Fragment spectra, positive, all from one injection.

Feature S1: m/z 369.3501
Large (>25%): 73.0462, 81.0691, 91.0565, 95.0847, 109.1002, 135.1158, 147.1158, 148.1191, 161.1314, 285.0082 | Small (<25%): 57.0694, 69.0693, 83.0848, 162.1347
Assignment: Ion formula probably C27H45+. This scan alone may not settle the call. Retention 129 s.

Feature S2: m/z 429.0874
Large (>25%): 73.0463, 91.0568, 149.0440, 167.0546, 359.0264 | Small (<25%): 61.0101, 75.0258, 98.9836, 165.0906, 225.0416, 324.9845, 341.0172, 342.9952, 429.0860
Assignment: Reads as siloxane background ion. Retention 132 s.

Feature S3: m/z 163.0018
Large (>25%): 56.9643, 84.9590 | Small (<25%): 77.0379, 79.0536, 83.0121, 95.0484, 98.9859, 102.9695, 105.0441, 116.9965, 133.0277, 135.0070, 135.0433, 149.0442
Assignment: Probably not a sample metabolite as such: calcium adduct ion, CaC2H7N2O4+. Retention 129 s.

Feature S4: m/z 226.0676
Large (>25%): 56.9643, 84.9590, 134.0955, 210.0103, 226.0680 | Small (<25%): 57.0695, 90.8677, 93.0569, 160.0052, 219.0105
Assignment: Ion formula C8H13NNaO5+; adduct and structure open. Another ion of the same compound would help confirm this. Retention 130 s.

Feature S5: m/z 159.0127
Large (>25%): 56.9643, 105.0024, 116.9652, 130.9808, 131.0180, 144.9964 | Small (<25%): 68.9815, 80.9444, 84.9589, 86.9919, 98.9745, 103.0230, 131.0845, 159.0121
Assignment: Losses from the precursor: CO to 131.0180, C2H4 to 130.9808, C3H6 to 116.9652. Retention 129 s.

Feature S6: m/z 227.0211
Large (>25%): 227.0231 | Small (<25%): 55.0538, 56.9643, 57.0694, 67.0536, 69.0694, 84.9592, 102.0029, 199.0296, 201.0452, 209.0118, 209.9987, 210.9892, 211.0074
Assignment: By mass alone: 69.0694 C5H9+, 67.0536 C5H7+, 57.0694 C4H9+, 55.0538 C4H7+. Retention 130 s.

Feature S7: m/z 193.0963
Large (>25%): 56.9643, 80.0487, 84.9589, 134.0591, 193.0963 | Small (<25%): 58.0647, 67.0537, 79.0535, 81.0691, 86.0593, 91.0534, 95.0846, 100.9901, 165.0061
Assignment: [M+H]+ of C10H12N2O2; a weak lead is 3-Hydroxycotinine, CN1C(=O)C(O)CC1c1cccnc1 or something close to it. Retention 134 s.
Chance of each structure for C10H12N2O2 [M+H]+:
  3-Hydroxycotinine, CN1C(=O)C(O)CC1c1cccnc1: 0.38
  not listed: 0.62

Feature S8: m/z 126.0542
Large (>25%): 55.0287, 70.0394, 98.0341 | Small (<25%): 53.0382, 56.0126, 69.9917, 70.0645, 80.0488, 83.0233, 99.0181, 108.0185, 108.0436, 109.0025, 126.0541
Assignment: Losses from the precursor: CH2O2 to 80.0488. C6H8NO2+; most likely C6H7NO2 as [M+H]+. No structure assigned. Some main peaks are unassigned, so the spectrum may be mixed. Retention 131 s.

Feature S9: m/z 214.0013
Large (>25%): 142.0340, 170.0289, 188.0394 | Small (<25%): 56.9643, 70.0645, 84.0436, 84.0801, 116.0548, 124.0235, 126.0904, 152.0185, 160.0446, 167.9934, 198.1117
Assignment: Probably not a sample metabolite as such: calcium adduct ion, CaC6H8NO5+. This scan alone may not settle the call. Retention 136 s.

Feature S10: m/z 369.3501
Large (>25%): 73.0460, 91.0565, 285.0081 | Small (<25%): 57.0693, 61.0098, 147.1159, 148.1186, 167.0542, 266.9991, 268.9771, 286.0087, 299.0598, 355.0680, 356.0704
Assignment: Reads as siloxane background ion. Retention 129 s.

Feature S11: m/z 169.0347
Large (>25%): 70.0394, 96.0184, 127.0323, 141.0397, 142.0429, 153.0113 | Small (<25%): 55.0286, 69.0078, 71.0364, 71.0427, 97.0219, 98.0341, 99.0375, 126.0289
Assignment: Losses from the precursor: CO to 141.0397, HNCO to 126.0289. Ion formula C5H5N4O3+; adduct and structure open. Some main peaks are unassigned, so the spectrum may be mixed. Retention 130 s.

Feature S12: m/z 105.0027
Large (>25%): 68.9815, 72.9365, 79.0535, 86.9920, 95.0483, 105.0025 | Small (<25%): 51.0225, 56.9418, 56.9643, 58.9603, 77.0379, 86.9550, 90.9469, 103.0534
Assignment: Losses from the precursor: H2O to 86.9920, 2 H2O to 68.9815. Retention 131 s.

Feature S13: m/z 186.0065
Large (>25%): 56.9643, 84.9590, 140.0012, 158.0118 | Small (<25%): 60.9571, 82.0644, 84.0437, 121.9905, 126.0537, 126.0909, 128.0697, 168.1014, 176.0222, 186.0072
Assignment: Probably not a sample metabolite as such: calcium adduct ion, CaC5H8NO4+. Retention 136 s.

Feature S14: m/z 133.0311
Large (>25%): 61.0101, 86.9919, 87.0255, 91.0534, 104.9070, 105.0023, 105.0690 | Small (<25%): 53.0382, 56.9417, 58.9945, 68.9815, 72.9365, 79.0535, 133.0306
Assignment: Losses from the precursor: CH2O2 to 87.0255. Ion formula probably C5H9O2S+. This scan alone may not settle the call. Retention 134 s.

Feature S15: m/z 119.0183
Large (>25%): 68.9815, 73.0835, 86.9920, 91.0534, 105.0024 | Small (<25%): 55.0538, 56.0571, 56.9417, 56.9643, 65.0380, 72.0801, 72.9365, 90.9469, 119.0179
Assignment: Probably not a sample metabolite as such: magnesium adduct ion, MgC2H7O4+. Retention 129 s.

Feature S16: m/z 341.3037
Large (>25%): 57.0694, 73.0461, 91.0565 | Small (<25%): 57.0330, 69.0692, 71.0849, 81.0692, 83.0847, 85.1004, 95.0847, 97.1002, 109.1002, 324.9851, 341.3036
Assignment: Ion formula C21H41O3+; adduct and structure open. This scan alone may not settle the call. Some main peaks are unassigned, so the spectrum may be mixed. Retention 135 s.

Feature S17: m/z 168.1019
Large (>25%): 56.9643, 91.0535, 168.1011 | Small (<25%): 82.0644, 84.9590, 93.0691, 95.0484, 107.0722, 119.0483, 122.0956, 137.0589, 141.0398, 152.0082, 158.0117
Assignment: Losses from the precursor: CH5N to 137.0589, CH2O2 to 122.0956, C2H5NO2 to 93.0691. Ion formula probably C9H14NO2+. Retention 134 s.
Chance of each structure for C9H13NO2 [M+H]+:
  Ecgonidine, CN1C2CC=C(C(=O)O)C1CC2: 0.40
  8-methyl-8-azabicyclo[3.2.1]oct-6-ene-1-carboxylic acid, CN1C2C=CC1(C(=O)O)CCC2: 0.07
  6-methyl-6-azatricyclo[3.2.1.02,4]octane-7-carboxylic acid, CN1C2CC(C3CC32)C1C(=O)O: 0.03
  not listed: 0.50

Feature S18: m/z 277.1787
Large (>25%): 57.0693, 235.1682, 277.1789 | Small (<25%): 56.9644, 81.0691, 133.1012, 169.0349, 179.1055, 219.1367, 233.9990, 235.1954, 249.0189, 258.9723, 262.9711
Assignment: Losses from the precursor: C2H2O to 235.1682. [M+H]+ of C17H24O3; a weak lead is (2,6-ditert-butyl-4-formylphenyl) acetate, CC(=O)Oc1c(C(C)(C)C)cc(C=O)cc1C(C)(C)C or something close to it. Retention 130 s.
Chance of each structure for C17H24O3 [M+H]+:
  (2,6-ditert-butyl-4-formylphenyl) acetate, CC(=O)Oc1c(C(C)(C)C)cc(C=O)cc1C(C)(C)C: 0.29
  (2,4-ditert-butyl-6-formylphenyl) acetate, CC(=O)Oc1c(C=O)cc(C(C)(C)C)cc1C(C)(C)C: 0.05
  (3,6-ditert-butyl-2-formylphenyl) acetate, CC(=O)Oc1c(C(C)(C)C)ccc(C(C)(C)C)c1C=O: 0.03
  CC(=O)OC=C1C=C(C(C)(C)C)C(=O)C(C(C)(C)C)=C1: 0.03
  not listed: 0.60

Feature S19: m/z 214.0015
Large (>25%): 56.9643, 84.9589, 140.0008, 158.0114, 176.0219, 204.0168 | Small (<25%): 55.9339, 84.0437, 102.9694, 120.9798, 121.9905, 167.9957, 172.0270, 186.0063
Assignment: Probably not a sample metabolite as such: calcium adduct ion, CaC6H8NO5+. Retention 135 s.

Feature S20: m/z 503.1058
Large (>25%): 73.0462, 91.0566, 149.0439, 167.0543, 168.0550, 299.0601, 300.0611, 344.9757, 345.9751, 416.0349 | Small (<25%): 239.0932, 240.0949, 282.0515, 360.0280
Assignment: Reads as siloxane background ion. Retention 131 s.

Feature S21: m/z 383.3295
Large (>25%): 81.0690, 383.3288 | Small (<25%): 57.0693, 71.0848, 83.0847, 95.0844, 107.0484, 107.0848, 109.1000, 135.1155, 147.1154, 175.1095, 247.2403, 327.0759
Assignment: [M+H]+ of C27H42O; a weak lead is 3,5-cholestadien-7-one, CC(C)CCCC(C)C1CCC2C3C(=O)C=C4C=CCCC4(C)C3CCC12C or something close to it. Likely class: Steroids and steroid derivatives. Retention 128 s.
Chance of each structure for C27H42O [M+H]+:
  3,5-cholestadien-7-one, CC(C)CCCC(C)C1CCC2C3C(=O)C=C4C=CCCC4(C)C3CCC12C: 0.41
  CC(C)CCCC(C)C1CCC2C3=CC=C4CC(=O)CCC4(C)C3CCC21C: 0.20
  CC(C)CCCC(C)C1CCC2C3=CC(=O)C4CC=CCC4(C)C3CCC21C: 0.06
  not listed: 0.33

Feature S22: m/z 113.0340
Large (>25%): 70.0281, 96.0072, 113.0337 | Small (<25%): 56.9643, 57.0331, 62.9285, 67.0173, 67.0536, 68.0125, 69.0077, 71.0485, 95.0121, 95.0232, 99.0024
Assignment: Losses from the precursor: NH3 to 96.0072, HNCO to 70.0281. Tentatively Uracil, O=c1cc[nH]c(=O)[nH]1 (C4H4N2O2, [M+H]+). Retention 135 s.
Chance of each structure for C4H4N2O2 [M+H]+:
  Uracil, O=c1cc[nH]c(=O)[nH]1: 0.61
  not listed: 0.39

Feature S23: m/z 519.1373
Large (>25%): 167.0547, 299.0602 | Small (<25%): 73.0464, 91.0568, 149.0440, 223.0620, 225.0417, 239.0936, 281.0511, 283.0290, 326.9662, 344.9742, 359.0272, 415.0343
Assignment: Reads as siloxane background ion. Retention 128 s.

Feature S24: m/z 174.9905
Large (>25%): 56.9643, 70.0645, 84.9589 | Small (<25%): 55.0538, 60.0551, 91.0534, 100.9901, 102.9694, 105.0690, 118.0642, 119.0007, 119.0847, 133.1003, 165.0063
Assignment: Probably not a sample metabolite as such: calcium adduct ion, CaC4H7O5+. This scan alone may not settle the call. Retention 131 s.

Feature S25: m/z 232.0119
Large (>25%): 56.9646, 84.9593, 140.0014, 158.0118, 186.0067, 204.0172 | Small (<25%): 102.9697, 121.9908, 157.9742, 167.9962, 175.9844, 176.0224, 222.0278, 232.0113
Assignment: Probably not a sample metabolite as such: calcium adduct ion, CaC6H10NO6+. Retention 135 s.

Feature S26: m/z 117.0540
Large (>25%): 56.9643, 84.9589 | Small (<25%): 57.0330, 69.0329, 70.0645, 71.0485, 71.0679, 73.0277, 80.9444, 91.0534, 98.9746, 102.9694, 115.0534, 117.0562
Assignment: Ion formula probably C5H9O3+. This spectrum alone may not be enough to confirm it. Some main peaks are unassigned, so the spectrum may be mixed. Retention 129 s.

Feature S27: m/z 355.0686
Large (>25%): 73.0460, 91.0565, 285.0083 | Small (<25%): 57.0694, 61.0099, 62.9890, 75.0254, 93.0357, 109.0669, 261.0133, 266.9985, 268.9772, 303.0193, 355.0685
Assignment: Reads as siloxane background ion. Retention 130 s.

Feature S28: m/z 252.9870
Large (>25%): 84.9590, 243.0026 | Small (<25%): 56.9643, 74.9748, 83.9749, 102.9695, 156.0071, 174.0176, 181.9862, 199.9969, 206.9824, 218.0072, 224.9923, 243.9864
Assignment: Probably not a sample metabolite as such: calcium adduct ion, CaC6H5N4O5+. Retention 130 s.

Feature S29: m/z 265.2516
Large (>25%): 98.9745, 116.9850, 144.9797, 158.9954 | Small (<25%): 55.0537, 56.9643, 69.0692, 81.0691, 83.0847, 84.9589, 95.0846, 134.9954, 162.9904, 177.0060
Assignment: Ion formula C18H33O+; adduct and structure open. Some main peaks are unassigned, so the spectrum may be mixed. Retention 128 s.

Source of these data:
Source: Homo sapiens
Instrument: Orbitrap Fusion Lumos
Method: C18 HSS T3, positive mode
Material: plasma (NIST SRM 1950)
Extract: cold ethanol protein precipitation
Project: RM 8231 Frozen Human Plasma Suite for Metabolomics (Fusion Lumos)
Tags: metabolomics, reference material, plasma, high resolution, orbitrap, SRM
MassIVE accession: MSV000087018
